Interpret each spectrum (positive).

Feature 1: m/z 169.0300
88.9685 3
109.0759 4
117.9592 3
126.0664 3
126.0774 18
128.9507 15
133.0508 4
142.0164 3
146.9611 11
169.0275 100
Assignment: No annotation. tR 11.8 min.

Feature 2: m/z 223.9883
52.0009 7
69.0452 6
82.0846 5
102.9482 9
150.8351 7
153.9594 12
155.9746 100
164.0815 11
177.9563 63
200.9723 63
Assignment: Reads as inorganic or metal-containing ion. Estimated probability 0.80. tR 11.7 min.

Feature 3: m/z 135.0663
64.9277 1
81.0448 3 C4H5N2+
93.0699 1
94.0650 1
107.0857 2
108.0557 7 C5H6N3+
108.0806 1
109.0759 1
135.0664 100 C6H7N4+ precursor
Assignment: Ion C6H7N4+, likely [M+H]+ of C6H6N4; structure open. Estimated probability 0.89. tR 11.7 min.
Ranked candidates for C6H6N4 [M+H]+: 2-(1H-imidazol-2-yl)-1H-imidazole, c1c[nH]c(-c2ncc[nH]2)n1, p=0.17; something else, p=0.83

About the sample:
Source: Rattus norvegicus
MS platform: Q Exactive
Preparation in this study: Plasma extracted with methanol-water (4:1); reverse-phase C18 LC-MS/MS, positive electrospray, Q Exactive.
This injection: time: day 60; extract: methanol-water (4:1); treatment: control diet; material: blood plasma; strain: Sprague-Dawley; light cycle: circadian disruption; method: C18 reverse phase, positive mode, Q Exactive; latitude and longitude as deposited: 40.10 N, 102.50 W
Data set: ONR Primary - Rat - plasma
Repository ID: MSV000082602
